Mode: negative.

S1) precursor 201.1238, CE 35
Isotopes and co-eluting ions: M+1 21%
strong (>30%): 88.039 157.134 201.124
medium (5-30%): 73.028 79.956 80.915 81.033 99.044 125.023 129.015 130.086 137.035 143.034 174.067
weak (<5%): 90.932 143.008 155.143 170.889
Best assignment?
Ion formula C9H17N2O3-; adduct and structure open. This scan alone may not settle the call. tR 198 s.

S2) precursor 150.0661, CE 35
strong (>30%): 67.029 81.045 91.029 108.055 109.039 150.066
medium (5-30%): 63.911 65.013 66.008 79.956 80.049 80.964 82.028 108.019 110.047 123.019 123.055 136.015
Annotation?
Neutral losses: HCN to 123.055, C2H2O to 108.055, C3H6 to 108.019. tR 207 s.

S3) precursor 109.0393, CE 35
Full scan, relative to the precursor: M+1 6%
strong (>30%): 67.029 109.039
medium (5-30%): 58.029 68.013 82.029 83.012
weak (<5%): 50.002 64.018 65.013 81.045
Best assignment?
Neutral losses: HCN to 82.029, C2H2O to 67.029. tR 229 s.

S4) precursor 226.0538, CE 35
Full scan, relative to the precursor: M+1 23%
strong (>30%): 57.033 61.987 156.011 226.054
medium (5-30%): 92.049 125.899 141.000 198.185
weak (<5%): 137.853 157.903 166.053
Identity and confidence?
Tentative composition C10H12NO3S-. tR 209 s.

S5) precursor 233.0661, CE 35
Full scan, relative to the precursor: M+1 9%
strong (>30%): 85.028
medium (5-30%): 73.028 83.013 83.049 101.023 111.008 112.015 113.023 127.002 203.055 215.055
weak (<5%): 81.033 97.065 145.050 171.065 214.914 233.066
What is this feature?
Tentative composition C9H13O7-. tR 233 s.

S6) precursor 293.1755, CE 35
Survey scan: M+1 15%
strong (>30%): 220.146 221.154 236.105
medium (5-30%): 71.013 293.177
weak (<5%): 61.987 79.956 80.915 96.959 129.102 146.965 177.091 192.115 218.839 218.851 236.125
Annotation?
Ion formula C17H25O4-; adduct and structure open. This scan alone may not settle the call. tR 204 s.

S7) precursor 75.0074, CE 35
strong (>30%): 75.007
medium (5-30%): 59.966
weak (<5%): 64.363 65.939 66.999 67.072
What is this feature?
Likely inorganic or metal-containing ion. tR 223 s.

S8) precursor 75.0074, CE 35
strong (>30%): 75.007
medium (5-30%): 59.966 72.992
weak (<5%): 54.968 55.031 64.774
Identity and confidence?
Likely inorganic or metal-containing ion. tR 235 s.

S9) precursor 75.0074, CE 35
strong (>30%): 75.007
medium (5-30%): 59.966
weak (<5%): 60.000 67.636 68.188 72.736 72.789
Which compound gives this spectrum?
Likely inorganic or metal-containing ion. This scan alone may not settle the call. tR 213 s.

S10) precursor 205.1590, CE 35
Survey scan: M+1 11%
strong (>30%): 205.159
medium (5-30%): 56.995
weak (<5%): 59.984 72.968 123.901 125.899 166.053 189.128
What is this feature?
Tentative composition C14H21O-. Possibly formed in the source. tR 227 s.

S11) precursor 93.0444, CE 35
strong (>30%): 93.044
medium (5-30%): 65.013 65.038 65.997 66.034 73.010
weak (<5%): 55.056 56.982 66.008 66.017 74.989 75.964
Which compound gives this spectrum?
Neutral losses: HCN to 66.034, C2H4 to 65.013. The spectrum may be mixed. tR 245 s.

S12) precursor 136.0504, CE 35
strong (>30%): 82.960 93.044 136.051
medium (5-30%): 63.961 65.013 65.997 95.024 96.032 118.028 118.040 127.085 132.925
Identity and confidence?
Neutral losses: H2O to 118.040, HNCO to 93.044. tR 213 s.

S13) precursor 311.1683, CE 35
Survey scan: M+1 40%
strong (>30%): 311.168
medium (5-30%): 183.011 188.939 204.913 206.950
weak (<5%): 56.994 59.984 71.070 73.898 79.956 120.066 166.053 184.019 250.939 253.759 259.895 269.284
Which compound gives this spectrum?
C17H27O3S-; most likely C17H28O3S as [M-H]-. No structure assigned. tR 199 s.

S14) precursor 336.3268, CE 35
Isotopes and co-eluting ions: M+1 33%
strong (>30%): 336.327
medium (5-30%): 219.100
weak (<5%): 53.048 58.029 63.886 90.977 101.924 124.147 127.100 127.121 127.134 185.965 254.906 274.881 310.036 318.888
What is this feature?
Tentative composition C22H42NO-. This scan alone may not settle the call. tR 230 s.

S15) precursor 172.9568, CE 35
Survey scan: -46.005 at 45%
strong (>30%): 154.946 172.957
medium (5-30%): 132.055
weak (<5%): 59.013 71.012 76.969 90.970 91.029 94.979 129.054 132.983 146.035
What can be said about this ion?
Neutral losses: H2O to 154.946. Formula candidates: C7H3Cl2O- 0.16. tR 216 s.

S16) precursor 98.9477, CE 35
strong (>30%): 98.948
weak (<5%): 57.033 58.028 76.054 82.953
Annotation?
Likely inorganic or metal-containing ion. This scan alone may not settle the call. tR 229 s.

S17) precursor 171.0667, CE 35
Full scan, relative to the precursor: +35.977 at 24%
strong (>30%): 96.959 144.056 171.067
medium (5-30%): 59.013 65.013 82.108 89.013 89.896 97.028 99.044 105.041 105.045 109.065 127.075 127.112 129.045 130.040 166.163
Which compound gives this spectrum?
Tentative composition C9H7N4-. This spectrum alone may not be enough to confirm it. tR 219 s.

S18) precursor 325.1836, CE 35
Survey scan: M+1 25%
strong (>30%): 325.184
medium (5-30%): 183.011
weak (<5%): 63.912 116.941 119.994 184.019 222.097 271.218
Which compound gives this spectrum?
Tentatively Dodecylbenzenesulfonic acid, CCCCCCCCCCCCc1ccc(S(=O)(=O)O)cc1 or a related isomer (C18H30O3S, [M-H]-). tR 208 s.

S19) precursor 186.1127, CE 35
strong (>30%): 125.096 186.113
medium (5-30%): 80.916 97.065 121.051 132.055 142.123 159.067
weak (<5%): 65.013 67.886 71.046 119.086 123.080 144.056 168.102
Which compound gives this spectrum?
C9H16NO3-; most likely C9H17NO3 as [M-H]-. No structure assigned. tR 240 s.

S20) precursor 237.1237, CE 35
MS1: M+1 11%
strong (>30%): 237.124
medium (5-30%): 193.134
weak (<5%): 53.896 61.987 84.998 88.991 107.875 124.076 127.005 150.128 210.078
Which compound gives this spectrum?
Ion formula C12H17N2O3-; adduct and structure open. This scan alone may not settle the call. tR 211 s.

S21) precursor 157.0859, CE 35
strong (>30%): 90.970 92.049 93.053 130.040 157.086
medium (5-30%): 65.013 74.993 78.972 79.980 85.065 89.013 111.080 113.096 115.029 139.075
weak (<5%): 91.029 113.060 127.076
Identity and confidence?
Unassigned. The spectrum may be mixed. tR 197 s.

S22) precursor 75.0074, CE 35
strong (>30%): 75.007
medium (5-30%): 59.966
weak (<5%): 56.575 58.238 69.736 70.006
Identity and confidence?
Likely inorganic or metal-containing ion. This scan alone may not settle the call. tR 248 s.

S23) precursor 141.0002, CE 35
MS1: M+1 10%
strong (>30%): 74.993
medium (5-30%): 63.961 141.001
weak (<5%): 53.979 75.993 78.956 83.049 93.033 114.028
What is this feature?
Likely inorganic or metal-containing ion. This scan alone may not settle the call. tR 220 s.

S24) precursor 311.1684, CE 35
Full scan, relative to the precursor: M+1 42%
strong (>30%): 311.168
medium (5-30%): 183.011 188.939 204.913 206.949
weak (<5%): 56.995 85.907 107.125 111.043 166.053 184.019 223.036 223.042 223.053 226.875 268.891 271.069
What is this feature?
C17H27O3S-; most likely C17H28O3S as [M-H]-. No structure assigned. tR 221 s.

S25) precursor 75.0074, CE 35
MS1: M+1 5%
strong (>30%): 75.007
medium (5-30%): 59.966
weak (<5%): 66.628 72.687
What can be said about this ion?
Likely inorganic or metal-containing ion. This scan alone may not settle the call. tR 201 s.

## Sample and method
Instrument: Q Exactive
Preparation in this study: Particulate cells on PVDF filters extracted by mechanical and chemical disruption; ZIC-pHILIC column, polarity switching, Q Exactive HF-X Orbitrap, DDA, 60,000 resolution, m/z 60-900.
Run type: pooled QC
Method: HILIC negative mode DDA
This injection: material: Marine particulate matter; chromatography: HILIC; SeQuant ZIC- pHILIC (150 x 2.1mm,5um)
Title: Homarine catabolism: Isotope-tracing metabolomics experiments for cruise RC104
